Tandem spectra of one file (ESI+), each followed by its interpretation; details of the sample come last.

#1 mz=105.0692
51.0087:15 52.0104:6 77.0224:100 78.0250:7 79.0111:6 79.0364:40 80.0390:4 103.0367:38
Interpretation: Best ion formula, uncertain: C8H9+. A better scan would help confirm this. Some main peaks are unassigned, so the spectrum may be mixed. Observed at 1.5 min.

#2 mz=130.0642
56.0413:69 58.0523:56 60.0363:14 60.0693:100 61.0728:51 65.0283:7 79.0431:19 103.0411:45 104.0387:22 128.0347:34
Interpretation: Ion formula C9H8N+; adduct and structure open. A better scan would help confirm this. Observed at 1.3 min.

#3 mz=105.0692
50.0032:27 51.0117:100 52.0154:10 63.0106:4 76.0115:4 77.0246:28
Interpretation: Best ion formula, uncertain: C8H9+. A better scan would help confirm this. Some main peaks are unassigned, so the spectrum may be mixed. Observed at 1.5 min.

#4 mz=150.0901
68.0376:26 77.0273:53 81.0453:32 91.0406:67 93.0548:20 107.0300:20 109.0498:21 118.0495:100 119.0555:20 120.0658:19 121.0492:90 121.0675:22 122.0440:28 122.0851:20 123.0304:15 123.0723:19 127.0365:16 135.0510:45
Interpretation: Best ion formula, uncertain: C9H12NO+. A better scan would help confirm this. Observed at 1.6 min.

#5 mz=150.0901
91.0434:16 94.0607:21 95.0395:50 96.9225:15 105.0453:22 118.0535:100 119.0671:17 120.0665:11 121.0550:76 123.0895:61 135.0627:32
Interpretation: Best ion formula, uncertain: C9H12NO+. A better scan would help confirm this. Some main peaks are unassigned, so the spectrum may be mixed. Observed at 1.7 min.

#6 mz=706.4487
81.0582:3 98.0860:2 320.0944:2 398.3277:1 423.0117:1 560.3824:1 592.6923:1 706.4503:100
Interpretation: Tentatively beta-Chaconine, CC1CCC2C(C)C3C(CC4C5CC=C6CC(OC7OC(CO)C(O)C(O)C7OC7OC(C)C(O)C(O)C7O)CCC6(C)C5CCC43C)N2C1 or a related isomer (C39H63NO10, [M+H]+). A better scan would help confirm this. Observed at 1.5 min.
Peak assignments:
  706.4503 C39H64NO10+ precursor
  398.3277 C23H44NO4+
  320.0944 C12H18NO9+
Candidates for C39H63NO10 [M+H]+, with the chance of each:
  beta-Chaconine, CC1CCC2C(C)C3C(CC4C5CC=C6CC(OC7OC(CO)C(O)C(O)C7OC7OC(C)C(O)C(O)C7O)CCC6(C)C5CCC43C)N2C1, p=0.33
  beta2-Chaconine, CC1CCC2C(C)C3C(CC4C5CC=C6CC(OC7OC(CO)C(OC8OC(C)C(O)C(O)C8O)C(O)C7O)CCC6(C)C5CCC43C)N2C1, p=0.05
  CC1CCC(C(C)C2(C)CCC3C2=CCC2C3CC=C3CC(OC4OC(CO)C(O)C(O)C4OC4OC(C)C(O)C(O)C4O)CCC32C)NC1, p=0.03
  none of these, p=0.59

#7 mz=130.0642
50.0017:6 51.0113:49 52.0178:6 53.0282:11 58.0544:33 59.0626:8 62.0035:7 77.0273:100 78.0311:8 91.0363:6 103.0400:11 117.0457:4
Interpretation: Best ion formula, uncertain: C9H8N+. Observed at 1.3 min.
Peak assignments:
  62.0035 C4N+ (C5H8 lost)
  52.0178 C3H2N+ (C6H6 lost)
  50.0017 C3N+ (C6H8 lost)
Candidates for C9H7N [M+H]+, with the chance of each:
  Quinoline, c1ccc2ncccc2c1, p=0.22
  none of these, p=0.78

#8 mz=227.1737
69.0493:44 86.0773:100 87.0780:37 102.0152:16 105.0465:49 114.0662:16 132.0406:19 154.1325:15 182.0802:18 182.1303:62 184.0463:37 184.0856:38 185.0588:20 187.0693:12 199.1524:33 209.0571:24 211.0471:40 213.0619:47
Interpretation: Best ion formula, uncertain: C12H23N2O2+. A better scan would help confirm this. Some main peaks are unassigned, so the spectrum may be mixed. Observed at 1.5 min.

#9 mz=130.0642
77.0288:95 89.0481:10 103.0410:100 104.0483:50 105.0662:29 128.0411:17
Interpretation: Ion formula C9H8N+; adduct and structure open. A better scan would help confirm this. Observed at 1.4 min.

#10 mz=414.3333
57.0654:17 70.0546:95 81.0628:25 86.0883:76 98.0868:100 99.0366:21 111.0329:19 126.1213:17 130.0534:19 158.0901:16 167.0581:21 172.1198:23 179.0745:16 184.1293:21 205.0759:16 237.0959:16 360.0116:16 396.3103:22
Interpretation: Best ion formula, uncertain: C27H44NO2+. A better scan would help confirm this. Observed at 1.7 min.

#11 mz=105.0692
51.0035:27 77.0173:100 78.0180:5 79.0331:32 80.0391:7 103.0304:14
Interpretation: Best ion formula, uncertain: C8H9+. A better scan would help confirm this. Observed at 1.5 min.

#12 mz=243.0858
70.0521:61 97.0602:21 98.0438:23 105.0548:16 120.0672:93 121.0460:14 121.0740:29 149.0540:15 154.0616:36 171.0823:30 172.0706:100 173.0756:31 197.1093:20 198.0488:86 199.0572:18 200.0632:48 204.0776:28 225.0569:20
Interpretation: Best ion formula, uncertain: C12H11N4O2+. A better scan would help confirm this. Some main peaks are unassigned, so the spectrum may be mixed. Observed at 1.3 min.

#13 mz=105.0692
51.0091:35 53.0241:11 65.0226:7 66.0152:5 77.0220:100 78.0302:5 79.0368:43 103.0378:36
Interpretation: Best ion formula, uncertain: C8H9+. A better scan would help confirm this. Some main peaks are unassigned, so the spectrum may be mixed. Observed at 1.5 min.

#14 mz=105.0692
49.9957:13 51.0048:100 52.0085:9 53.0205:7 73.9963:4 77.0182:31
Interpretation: Ion formula C8H9+; adduct and structure open. A better scan would help confirm this. Some main peaks are unassigned, so the spectrum may be mixed. Observed at 1.5 min.

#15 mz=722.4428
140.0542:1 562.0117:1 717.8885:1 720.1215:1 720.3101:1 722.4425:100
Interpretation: Best ion formula, uncertain: C39H64NO11+. A better scan would help confirm this. Observed at 1.4 min.

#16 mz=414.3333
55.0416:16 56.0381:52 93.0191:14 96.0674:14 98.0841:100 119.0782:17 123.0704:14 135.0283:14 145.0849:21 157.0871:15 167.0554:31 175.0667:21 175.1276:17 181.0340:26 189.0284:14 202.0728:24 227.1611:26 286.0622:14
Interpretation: Best ion formula, uncertain: C27H44NO2+. A better scan would help confirm this. Observed at 1.6 min.

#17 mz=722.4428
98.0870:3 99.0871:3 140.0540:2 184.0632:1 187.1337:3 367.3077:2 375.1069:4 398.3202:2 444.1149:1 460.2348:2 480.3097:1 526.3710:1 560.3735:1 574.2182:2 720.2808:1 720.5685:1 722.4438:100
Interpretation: Likely formula C39H63NO11 ([M+H]+, ion C39H64NO11+). A better scan would help confirm this. Observed at 1.4 min.
Peak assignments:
  722.4438 C39H64NO11+ precursor
  460.2348 C25H34NO7+
  375.1069 C19H19O8+
  187.1337 C10H19O3+
  140.0540 C3H10NO5+
Candidates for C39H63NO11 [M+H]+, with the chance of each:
  beta2-Solanine, CC1CCC2C(C)C3C(CC4C5CC=C6CC(OC7OC(CO)C(O)C(OC8OC(CO)C(O)C(O)C8O)C7O)CCC6(C)C5CCC43C)N2C1, p=0.34
  CC1CCC2C(C)C3C(CC4C5CC=C6CC(OC7OC(COC8OC(CO)C(O)C(O)C8O)C(O)C(O)C7O)CCC6(C)C5CCC43C)N2C1, p=0.05
  none of these, p=0.61

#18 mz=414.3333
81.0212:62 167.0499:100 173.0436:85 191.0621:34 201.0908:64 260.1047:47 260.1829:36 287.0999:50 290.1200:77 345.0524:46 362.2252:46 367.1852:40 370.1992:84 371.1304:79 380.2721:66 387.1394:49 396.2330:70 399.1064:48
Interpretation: Best ion formula, uncertain: C27H44NO2+. A better scan would help confirm this. Observed at 1.6 min.

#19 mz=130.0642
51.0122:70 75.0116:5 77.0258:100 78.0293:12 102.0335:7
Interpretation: Best ion formula, uncertain: C9H8N+. Observed at 1.3 min.
Peak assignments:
  102.0335 C7H4N+ (C2H4 lost)
Candidates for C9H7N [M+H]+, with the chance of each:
  Quinoline, c1ccc2ncccc2c1, p=0.23
  none of these, p=0.77

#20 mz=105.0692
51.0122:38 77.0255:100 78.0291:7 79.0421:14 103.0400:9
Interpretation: Best ion formula, uncertain: C8H9+. A better scan would help confirm this. Some main peaks are unassigned, so the spectrum may be mixed. Observed at 1.5 min.

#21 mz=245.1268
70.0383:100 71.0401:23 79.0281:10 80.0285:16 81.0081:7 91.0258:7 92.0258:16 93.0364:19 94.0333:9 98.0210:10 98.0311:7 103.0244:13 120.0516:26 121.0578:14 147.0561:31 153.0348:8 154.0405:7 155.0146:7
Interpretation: Best ion formula, uncertain: C14H17N2O2+. A better scan would help confirm this. Some main peaks are unassigned, so the spectrum may be mixed. Observed at 1.3 min.

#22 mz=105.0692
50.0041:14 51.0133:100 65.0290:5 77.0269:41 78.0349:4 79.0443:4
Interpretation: Best ion formula, uncertain: C8H9+. A better scan would help confirm this. Some main peaks are unassigned, so the spectrum may be mixed. Observed at 1.6 min.

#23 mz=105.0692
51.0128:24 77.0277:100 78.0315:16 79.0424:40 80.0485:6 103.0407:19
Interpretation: Best ion formula, uncertain: C8H9+. A better scan would help confirm this. Some main peaks are unassigned, so the spectrum may be mixed. Observed at 1.6 min.

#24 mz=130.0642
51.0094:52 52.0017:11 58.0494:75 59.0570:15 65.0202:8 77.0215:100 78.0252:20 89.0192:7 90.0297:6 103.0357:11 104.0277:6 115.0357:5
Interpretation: Ion formula C9H8N+; adduct and structure open. A better scan would help confirm this. Some main peaks are unassigned, so the spectrum may be mixed. Observed at 1.5 min.

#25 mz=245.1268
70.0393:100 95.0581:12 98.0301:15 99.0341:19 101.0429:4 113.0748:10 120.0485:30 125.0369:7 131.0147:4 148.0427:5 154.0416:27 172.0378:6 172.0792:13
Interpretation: Best ion formula, uncertain: C14H17N2O2+. A better scan would help confirm this. Some main peaks are unassigned, so the spectrum may be mixed. Observed at 1.3 min.

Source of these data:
Sample origin: Antarctic bacteria
Acquired on: Agilent QTOF
Run details: treatment: untreated control; medium: GYA
Study: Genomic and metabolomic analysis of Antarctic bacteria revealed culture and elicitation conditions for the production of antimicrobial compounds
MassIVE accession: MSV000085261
